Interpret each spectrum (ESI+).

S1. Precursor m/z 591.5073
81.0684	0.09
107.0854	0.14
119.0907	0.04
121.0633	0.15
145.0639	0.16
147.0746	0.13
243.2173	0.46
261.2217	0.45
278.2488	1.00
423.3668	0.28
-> Ranked ion formulas (unconfirmed): C36H67N2O4+ (89% of fragment height). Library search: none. Retention 6.4 min.

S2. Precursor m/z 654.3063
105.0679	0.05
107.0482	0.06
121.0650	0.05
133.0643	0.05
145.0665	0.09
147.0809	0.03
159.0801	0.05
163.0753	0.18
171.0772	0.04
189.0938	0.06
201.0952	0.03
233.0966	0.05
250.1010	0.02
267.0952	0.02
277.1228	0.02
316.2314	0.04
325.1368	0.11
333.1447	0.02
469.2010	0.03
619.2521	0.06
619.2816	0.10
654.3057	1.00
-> Tentative composition C39H44NO8+. Retention 6.6 min.
Assigned peaks: m/z 654.3057 C39H44NO8+ precursor; m/z 469.2010 C30H29O5+; m/z 277.1228 C19H17O2+; m/z 233.0966 C17H13O+; m/z 163.0753 C10H11O2+; m/z 159.0801 C11H11O+; m/z 147.0809 C10H11O+; m/z 133.0643 C9H9O+; m/z 121.0650 C8H9O+; m/z 107.0482 C7H7O+

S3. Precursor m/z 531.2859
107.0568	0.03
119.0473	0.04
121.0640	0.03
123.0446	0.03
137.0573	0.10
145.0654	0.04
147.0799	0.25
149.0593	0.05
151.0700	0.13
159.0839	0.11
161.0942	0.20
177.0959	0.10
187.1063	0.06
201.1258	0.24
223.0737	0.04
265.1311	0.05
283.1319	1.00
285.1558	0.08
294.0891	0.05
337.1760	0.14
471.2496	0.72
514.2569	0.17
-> Neutral losses: NH3 to 514.2569. Ranked ion formulas (unconfirmed): C24H43N4O7S+ (100% of fragment height). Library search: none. Retention 6.6 min.

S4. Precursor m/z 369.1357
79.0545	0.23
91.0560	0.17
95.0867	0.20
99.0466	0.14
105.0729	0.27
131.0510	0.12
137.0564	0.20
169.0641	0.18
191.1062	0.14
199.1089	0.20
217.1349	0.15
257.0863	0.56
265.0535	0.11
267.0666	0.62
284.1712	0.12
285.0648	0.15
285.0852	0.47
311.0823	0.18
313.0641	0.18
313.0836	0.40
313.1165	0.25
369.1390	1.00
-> Low-mass fragments fit 95.0867 C7H11+, 79.0545 C6H7+. No formula scored well. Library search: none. Retention 6.4 min.

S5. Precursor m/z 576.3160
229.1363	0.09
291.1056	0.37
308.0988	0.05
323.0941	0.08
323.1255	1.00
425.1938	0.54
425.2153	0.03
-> Tentative composition C31H46NO9+. Much of the strong signal is not assigned to this ion. Retention 6.4 min.

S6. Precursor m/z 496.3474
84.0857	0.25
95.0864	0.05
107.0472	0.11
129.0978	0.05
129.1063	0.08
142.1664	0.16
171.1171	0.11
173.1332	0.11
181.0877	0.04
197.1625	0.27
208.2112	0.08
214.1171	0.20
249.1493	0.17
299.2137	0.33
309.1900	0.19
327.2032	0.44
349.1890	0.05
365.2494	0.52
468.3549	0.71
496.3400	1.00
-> Neutral losses: CO to 468.3549. Low-mass fragments fit 173.1332 C13H17+, 95.0864 C7H11+. No formula scored well. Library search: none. Retention 6.4 min.

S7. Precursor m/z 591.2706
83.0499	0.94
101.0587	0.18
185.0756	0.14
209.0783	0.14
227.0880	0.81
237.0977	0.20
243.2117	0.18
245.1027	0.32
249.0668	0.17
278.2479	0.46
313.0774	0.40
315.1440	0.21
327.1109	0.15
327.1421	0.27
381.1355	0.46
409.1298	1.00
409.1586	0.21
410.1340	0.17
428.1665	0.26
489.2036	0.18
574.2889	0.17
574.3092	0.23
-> No formula scored well. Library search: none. Retention 6.5 min.

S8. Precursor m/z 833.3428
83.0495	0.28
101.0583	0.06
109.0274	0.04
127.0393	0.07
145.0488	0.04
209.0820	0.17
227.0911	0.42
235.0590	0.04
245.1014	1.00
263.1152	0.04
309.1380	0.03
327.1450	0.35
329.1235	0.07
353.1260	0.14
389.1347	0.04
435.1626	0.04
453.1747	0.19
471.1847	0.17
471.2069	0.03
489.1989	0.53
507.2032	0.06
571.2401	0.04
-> Tentative composition C38H57O20+. Retention 6.5 min.
Assigned peaks: m/z 507.2032 C22H35O13+; m/z 489.1989 C22H33O12+; m/z 471.1847 C22H31O11+; m/z 453.1747 C22H29O10+; m/z 353.1260 C17H21O8+; m/z 329.1235 C15H21O8+; m/z 327.1450 C16H23O7+; m/z 245.1014 C11H17O6+; m/z 227.0911 C11H15O5+; m/z 209.0820 C11H13O4+; m/z 145.0488 C6H9O4+; m/z 127.0393 C6H7O3+; m/z 101.0583 C5H9O2+; m/z 83.0495 C5H7O+

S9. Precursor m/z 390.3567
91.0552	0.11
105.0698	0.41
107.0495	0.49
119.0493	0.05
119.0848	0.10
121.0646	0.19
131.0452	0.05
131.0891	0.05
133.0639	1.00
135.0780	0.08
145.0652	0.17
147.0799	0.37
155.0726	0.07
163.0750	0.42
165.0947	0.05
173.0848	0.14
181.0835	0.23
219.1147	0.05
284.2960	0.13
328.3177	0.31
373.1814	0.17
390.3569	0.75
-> Tentative composition C22H48NO4+. Retention 6.5 min.

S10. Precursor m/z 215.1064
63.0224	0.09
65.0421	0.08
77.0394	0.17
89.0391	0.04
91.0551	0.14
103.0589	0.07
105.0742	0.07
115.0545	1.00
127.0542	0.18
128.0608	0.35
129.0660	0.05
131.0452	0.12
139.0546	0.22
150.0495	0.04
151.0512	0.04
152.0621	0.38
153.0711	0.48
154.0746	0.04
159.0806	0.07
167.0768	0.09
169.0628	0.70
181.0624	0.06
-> C14H15O2+; most likely C14H14O2 as [M+H]+. No structure assigned. Retention 6.5 min.
Assigned peaks: m/z 159.0806 C11H11O+; m/z 153.0711 C12H9+; m/z 139.0546 C11H7+; m/z 127.0542 C10H7+; m/z 115.0545 C9H7+; m/z 91.0551 C7H7+; m/z 89.0391 C7H5+; m/z 77.0394 C6H5+; m/z 63.0224 C5H3+

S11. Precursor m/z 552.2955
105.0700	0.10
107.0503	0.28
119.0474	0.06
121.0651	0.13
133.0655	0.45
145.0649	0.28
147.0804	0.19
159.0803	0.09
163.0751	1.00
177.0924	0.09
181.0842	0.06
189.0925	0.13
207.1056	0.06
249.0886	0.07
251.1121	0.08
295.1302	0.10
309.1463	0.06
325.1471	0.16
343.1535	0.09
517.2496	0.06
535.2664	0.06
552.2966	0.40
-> Tentative composition C32H42NO7+. A better scan would help confirm this. Retention 6.4 min.
Assigned peaks: m/z 552.2966 C32H42NO7+ precursor; m/z 535.2664 C32H39O7+; m/z 343.1535 C20H23O5+; m/z 309.1463 C20H21O3+; m/z 295.1302 C19H19O3+; m/z 251.1121 C10H19O7+; m/z 189.0925 C12H13O2+; m/z 177.0924 C11H13O2+; m/z 163.0751 C10H11O2+; m/z 159.0803 C11H11O+; m/z 147.0804 C10H11O+; m/z 145.0649 C10H9O+; m/z 133.0655 C9H9O+; m/z 121.0651 C8H9O+; m/z 107.0503 C7H7O+; m/z 105.0700 C8H9+

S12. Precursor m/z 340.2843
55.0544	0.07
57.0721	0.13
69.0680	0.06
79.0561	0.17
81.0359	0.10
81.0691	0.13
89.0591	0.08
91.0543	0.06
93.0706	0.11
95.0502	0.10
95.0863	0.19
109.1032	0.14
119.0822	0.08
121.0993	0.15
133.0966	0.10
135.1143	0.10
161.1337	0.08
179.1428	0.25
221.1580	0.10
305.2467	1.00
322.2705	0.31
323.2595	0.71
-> C20H38NO3+; most likely C20H34O3 as [M+NH4]+. No structure assigned. Retention 6.4 min.
Assigned peaks: m/z 323.2595 C20H35O3+; m/z 305.2467 C20H33O2+; m/z 179.1428 C12H19O+; m/z 161.1337 C12H17+; m/z 95.0863 C7H11+; m/z 95.0502 C6H7O+; m/z 93.0706 C7H9+; m/z 91.0543 C7H7+; m/z 81.0691 C6H9+; m/z 55.0544 C4H7+
Ranked candidates for C20H34O3 [M+NH4]+: CCCCCCc1ccc(CCCCCCCCCC(=O)O)o1 (in silico), p=0.05; 9-(5-hexyl-3-methylfuran-2-yl)nonanoic acid, CCCCCCc1cc(C)c(CCCCCCCCC(=O)O)o1, p=0.03; 9-(5-heptylfuran-2-yl)nonanoic acid, CCCCCCCc1ccc(CCCCCCCCC(=O)O)o1, p=0.03; not listed, p=0.89

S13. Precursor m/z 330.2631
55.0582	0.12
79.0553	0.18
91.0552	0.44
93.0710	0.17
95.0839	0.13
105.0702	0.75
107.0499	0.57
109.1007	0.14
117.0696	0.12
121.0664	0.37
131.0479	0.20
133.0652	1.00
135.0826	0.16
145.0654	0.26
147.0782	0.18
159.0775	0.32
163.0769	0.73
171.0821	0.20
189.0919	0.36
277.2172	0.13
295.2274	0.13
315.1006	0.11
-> Tentative composition C18H36NO4+. Retention 6.4 min.
Assigned peaks: m/z 295.2274 C18H31O3+; m/z 277.2172 C18H29O2+; m/z 163.0769 C10H11O2+; m/z 145.0654 C10H9O+; m/z 133.0652 C9H9O+; m/z 131.0479 C9H7O+; m/z 121.0664 C8H9O+; m/z 117.0696 C9H9+; m/z 109.1007 C8H13+; m/z 107.0499 C7H7O+; m/z 105.0702 C8H9+; m/z 93.0710 C7H9+; m/z 91.0552 C7H7+; m/z 79.0553 C6H7+

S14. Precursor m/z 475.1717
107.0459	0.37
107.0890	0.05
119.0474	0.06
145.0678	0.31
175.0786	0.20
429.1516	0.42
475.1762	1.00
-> Composition C26H28NaO7+; not identified further. Another ion of the same compound would help confirm this. Retention 6.6 min.

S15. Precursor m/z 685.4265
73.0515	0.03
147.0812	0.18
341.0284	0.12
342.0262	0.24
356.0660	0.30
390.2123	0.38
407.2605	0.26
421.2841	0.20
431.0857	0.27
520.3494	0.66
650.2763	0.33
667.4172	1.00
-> Neutral losses: H2O to 667.4172. Ranked ion formulas (unconfirmed): C35H61N2O11+ (83% of fragment height). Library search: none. Retention 6.4 min.

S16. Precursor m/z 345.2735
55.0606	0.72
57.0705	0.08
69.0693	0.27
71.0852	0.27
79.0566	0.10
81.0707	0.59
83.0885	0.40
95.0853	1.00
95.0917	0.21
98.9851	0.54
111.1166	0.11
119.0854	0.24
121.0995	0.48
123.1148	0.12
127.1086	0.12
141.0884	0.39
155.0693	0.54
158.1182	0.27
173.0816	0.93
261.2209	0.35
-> Low-mass fragments fit 111.1166 C8H15+, 81.0707 C6H9+, 71.0852 C5H11+, 69.0693 C5H9+, 57.0705 C4H9+. No formula scored well. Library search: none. Retention 6.5 min.

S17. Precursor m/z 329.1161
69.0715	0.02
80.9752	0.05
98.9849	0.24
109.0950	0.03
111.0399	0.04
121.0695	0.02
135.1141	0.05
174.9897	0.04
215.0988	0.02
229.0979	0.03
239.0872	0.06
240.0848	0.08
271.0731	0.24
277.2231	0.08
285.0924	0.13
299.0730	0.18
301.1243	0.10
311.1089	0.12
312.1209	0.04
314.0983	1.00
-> Tentative composition C22H17O3+. Much of the strong signal is not assigned to this ion. Retention 6.4 min.

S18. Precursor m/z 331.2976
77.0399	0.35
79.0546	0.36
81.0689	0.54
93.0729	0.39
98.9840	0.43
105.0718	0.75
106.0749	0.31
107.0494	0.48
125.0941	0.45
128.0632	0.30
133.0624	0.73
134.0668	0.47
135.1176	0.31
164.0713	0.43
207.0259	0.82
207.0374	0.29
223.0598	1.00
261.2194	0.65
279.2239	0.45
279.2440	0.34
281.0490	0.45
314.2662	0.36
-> Low-mass fragments fit 135.1176 C10H15+, 79.0546 C6H7+. No formula scored well. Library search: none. Retention 6.6 min.

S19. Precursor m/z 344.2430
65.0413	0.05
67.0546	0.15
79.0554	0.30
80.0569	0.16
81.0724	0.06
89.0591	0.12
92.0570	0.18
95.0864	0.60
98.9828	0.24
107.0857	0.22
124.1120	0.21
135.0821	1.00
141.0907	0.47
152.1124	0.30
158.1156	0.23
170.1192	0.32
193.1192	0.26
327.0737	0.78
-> Tentative composition C18H34NO5+. Much of the strong signal is not assigned to this ion. Retention 6.4 min.

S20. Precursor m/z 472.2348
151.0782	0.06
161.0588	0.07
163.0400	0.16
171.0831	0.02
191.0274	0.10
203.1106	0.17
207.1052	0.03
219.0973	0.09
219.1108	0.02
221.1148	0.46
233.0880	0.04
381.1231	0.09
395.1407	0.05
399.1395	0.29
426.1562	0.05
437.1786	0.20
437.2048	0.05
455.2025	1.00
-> Tentative composition C26H34NO7+. Another ion of the same compound would help confirm this. Retention 6.6 min.
Assigned peaks: m/z 455.2025 C26H31O7+; m/z 163.0400 C9H7O3+; m/z 161.0588 C10H9O2+

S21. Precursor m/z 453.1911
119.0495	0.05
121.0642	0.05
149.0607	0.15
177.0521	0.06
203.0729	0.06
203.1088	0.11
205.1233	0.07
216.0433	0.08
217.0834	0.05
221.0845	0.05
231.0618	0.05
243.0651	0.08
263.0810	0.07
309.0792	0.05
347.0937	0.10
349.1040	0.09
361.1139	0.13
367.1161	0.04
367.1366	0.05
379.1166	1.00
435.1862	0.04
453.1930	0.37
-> C26H29O7+; most likely C26H28O7 as [M+H]+. No structure assigned. Retention 6.6 min.
Assigned peaks: m/z 453.1930 C26H29O7+ precursor; m/z 379.1166 C22H19O6+; m/z 367.1366 C25H19O3+; m/z 367.1161 C21H19O6+; m/z 349.1040 C21H17O5+; m/z 243.0651 C14H11O4+; m/z 205.1233 C13H17O2+; m/z 203.1088 C13H15O2+; m/z 149.0607 C9H9O2+; m/z 121.0642 C8H9O+; m/z 119.0495 C8H7O+

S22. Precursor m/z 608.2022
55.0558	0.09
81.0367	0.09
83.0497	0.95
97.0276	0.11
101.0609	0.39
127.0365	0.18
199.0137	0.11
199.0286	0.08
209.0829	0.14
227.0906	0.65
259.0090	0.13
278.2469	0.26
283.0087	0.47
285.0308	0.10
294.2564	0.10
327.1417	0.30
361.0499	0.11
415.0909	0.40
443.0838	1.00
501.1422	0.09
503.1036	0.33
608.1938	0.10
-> Low-mass fragments fit 101.0609 C5H9O2+, 55.0558 C4H7+. No formula scored well. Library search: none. Retention 6.5 min.

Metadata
Source given for the study: unidentified soil organisms
Mass spectrometer: TripleTOF 5600
Sample: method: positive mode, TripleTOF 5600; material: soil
Study: Nitrogen deposition soil samples
MassIVE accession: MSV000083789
